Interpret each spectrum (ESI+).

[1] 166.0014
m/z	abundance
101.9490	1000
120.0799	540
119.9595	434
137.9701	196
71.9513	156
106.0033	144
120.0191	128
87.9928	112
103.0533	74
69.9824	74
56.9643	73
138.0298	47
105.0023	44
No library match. No formula scored well. Neutral losses: C2H4 to 137.9701, C2H6O to 119.9595. It comes off at 454 s.

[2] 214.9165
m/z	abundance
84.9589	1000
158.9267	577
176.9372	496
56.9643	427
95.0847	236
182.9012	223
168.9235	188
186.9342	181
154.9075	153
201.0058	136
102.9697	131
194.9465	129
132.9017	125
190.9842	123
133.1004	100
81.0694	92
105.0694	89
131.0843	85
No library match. No formula scored well. It comes off at 450 s.

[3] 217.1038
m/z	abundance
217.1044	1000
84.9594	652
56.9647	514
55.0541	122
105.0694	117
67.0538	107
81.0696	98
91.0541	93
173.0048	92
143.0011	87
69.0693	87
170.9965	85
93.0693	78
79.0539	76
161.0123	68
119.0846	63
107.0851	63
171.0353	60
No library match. No formula scored well. Low-mass fragments fit 119.0846 C9H11+, 107.0851 C8H11+, 105.0694 C8H9+, 93.0693 C7H9+, 91.0541 C7H7+, 81.0696 C6H9+, 79.0539 C6H7+, 67.0538 C5H7+, 55.0541 C4H7+. It comes off at 448 s.

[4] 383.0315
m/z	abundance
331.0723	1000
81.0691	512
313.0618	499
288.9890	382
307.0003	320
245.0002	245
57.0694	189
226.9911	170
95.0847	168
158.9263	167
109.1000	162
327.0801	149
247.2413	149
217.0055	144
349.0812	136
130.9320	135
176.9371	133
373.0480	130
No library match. No formula scored well. Low-mass fragments fit 109.1000 C8H13+, 95.0847 C7H11+, 81.0691 C6H9+, 57.0694 C4H9+. It comes off at 470 s.

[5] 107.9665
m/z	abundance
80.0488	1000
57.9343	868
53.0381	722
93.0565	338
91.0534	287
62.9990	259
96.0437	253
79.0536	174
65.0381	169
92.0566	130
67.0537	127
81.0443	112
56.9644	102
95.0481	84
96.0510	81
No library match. No formula scored well. It comes off at 452 s.

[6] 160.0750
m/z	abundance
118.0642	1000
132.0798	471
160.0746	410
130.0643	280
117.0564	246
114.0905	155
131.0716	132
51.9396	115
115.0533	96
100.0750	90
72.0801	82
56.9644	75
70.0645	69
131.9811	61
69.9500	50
[M+H]+ of C10H9NO; probably Indole-3-acetaldehyde, O=CCc1c[nH]c2ccccc12 or a near isomer. Likely class: Indoles and derivatives. It comes off at 440 s.
Possible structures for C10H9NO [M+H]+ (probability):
  Indole-3-acetaldehyde, O=CCc1c[nH]c2ccccc12, p=0.39
  not listed, p=0.61
Assigned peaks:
  115.0533 C9H7+ (CH3NO lost)
  117.0564 C8H7N+•
  118.0642 C8H8N+ (C2H2O lost)
  130.0643 C9H8N+ (CH2O lost)
  131.0716 C9H9N+•
  132.0798 C9H10N+ (CO lost)
  160.0746 C10H10NO+ (precursor)

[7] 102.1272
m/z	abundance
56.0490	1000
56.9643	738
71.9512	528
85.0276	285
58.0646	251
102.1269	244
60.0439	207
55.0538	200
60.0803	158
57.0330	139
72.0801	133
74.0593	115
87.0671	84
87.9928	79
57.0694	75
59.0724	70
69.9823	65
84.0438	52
Ion formula probably C6H16N+. It comes off at 448 s.

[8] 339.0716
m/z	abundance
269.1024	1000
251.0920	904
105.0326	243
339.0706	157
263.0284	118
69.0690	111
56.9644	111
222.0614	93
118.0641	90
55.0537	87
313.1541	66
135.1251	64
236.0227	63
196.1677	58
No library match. No formula scored well. Low-mass fragments fit 118.0641 C8H8N+, 69.0690 C5H9+, 55.0537 C4H7+. It comes off at 465 s.

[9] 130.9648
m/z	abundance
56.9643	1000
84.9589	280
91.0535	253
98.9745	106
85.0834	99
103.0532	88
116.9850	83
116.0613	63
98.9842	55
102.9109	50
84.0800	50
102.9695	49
Reads as calcium adduct ion (CaC2H3O4+). This scan alone may not settle the call. It comes off at 452 s.

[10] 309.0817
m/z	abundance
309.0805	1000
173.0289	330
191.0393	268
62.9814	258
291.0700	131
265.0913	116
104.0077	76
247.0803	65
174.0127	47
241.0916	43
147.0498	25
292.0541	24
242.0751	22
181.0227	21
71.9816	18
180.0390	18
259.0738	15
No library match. No formula scored well. Neutral losses: H2O to 291.0700, CO2 to 265.0913. It comes off at 476 s.

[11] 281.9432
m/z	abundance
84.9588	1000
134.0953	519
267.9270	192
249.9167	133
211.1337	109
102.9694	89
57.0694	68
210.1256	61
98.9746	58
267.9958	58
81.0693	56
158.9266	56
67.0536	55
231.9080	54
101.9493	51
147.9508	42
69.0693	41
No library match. No formula scored well. Neutral losses: CH4O to 249.9167. Low-mass fragments fit 81.0693 C6H9+, 67.0536 C5H7+, 57.0694 C4H9+. It comes off at 450 s.

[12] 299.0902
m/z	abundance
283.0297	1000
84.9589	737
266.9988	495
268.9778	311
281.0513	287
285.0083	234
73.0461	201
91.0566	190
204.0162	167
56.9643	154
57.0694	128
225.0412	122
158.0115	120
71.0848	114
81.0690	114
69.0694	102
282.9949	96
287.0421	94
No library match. No formula scored well. Low-mass fragments fit 81.0690 C6H9+, 71.0848 C5H11+, 69.0694 C5H9+, 57.0694 C4H9+. It comes off at 449 s.

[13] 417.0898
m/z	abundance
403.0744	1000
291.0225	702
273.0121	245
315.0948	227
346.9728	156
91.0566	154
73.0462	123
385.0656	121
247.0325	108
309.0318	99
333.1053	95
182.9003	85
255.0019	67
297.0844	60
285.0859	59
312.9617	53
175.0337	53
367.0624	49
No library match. No formula scored well. It comes off at 468 s.

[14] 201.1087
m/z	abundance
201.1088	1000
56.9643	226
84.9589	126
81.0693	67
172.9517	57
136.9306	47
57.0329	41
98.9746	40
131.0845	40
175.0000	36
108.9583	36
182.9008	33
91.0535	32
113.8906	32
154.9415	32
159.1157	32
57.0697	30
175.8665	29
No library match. No formula scored well. Low-mass fragments fit 57.0697 C4H9+. It comes off at 454 s.

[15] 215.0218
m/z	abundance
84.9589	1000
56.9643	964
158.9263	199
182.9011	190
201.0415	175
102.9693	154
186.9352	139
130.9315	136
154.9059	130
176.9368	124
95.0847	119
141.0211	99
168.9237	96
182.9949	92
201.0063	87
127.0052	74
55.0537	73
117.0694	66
Reads as calcium adduct ion (CaC7H11O5+). It comes off at 469 s.

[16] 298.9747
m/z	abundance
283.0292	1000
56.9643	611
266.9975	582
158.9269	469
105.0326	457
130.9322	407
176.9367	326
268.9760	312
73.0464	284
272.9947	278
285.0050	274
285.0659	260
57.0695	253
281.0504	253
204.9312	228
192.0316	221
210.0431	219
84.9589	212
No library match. No formula scored well. Low-mass fragments fit 57.0695 C4H9+. It comes off at 464 s.

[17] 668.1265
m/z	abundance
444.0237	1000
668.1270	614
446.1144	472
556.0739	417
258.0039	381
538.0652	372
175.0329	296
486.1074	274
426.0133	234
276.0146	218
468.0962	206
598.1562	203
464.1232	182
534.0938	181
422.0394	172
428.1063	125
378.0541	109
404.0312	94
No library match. No formula scored well. It comes off at 467 s.

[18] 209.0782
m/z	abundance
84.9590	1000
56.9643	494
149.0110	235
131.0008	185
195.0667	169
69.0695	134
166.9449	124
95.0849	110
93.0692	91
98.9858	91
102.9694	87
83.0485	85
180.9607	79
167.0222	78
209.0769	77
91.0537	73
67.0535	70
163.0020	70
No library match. No formula scored well. Low-mass fragments fit 95.0849 C7H11+, 93.0692 C7H9+, 83.0485 C5H7O+, 69.0695 C5H9+, 67.0535 C5H7+. It comes off at 464 s.

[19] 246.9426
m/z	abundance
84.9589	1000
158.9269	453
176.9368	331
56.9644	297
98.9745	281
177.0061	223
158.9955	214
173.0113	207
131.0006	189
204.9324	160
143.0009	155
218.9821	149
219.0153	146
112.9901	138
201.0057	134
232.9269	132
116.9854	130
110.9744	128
Likely inorganic or metal-containing ion. It comes off at 450 s.

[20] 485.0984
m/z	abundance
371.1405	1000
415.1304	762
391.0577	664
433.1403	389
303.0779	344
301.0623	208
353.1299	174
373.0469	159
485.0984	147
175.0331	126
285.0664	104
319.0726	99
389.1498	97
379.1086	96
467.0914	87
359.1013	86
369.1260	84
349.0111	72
Reads as iron adduct ion (FeC16H31NO10S+). It comes off at 467 s.

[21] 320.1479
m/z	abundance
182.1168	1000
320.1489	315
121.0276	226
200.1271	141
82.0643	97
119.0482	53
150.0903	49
Tentatively COC(=O)C1C(OC(=O)c2cccc(O)c2)CC2CCC1N2C or a related isomer (C17H21NO5, [M+H]+). Likely class: Benzene and substituted derivatives. It comes off at 453 s.
Possible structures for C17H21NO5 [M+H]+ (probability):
  COC(=O)C1C(OC(=O)c2cccc(O)c2)CC2CCC1N2C, p=0.33
  COC(=O)C1C(OC(=O)c2ccc(O)cc2)CC2CCC1N2C, p=0.26
  not listed, p=0.41
Assigned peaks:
  82.0643 C5H8N+
  119.0482 C8H7O+
  121.0276 C7H5O2+
  150.0903 C9H12NO+
  182.1168 C10H16NO2+
  200.1271 C10H18NO3+
  320.1489 C17H22NO5+ (precursor)

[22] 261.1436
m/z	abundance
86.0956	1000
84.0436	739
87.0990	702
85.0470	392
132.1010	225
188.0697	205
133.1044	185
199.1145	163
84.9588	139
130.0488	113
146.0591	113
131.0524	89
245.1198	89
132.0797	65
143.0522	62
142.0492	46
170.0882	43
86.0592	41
[M+H]+ of C11H20N2O5; probably gamma-Glutamylleucine, CC(C)CC(NC(=O)CCC(N)C(=O)O)C(=O)O or a near isomer. Likely class: Carboxylic acids and derivatives. It comes off at 447 s.
Possible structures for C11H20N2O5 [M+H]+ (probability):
  gamma-Glutamylleucine, CC(C)CC(NC(=O)CCC(N)C(=O)O)C(=O)O, p=0.31
  Glu-Leu, CC(C)CC(NC(=O)C(N)CCC(=O)O)C(=O)O, p=0.04
  gamma-Glu-Ile, CCC(C)C(NC(=O)CCC(N)C(=O)O)C(=O)O, p=0.04
  not listed, p=0.61
Assigned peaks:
  84.0436 C4H6NO+
  86.0592 C4H8NO+
  86.0956 C5H12N+
  130.0488 C5H8NO3+
  132.0797 C9H10N+
  132.1010 C6H14NO2+
  142.0492 C6H8NO3+
  146.0591 C9H8NO+

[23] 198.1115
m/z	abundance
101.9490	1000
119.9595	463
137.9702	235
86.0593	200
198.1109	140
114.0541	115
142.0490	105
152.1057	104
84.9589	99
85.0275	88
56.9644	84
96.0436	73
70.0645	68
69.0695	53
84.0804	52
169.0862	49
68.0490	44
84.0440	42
Ion formula probably C10H16NO3+. Some main peaks are unassigned, so the spectrum may be mixed. It comes off at 449 s.

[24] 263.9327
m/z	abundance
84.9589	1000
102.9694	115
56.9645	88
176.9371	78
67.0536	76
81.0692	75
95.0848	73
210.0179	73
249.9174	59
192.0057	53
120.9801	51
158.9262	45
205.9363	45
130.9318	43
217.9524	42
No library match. No formula scored well. It comes off at 450 s.

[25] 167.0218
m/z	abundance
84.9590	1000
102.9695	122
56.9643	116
Likely inorganic or metal-containing ion. It comes off at 462 s.

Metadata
Species: Homo sapiens
Instrument: Orbitrap Fusion Lumos
Method: C18 HSS T3, positive mode
Extract: cold ethanol protein precipitation
Material: plasma (NIST SRM 1950)
Study: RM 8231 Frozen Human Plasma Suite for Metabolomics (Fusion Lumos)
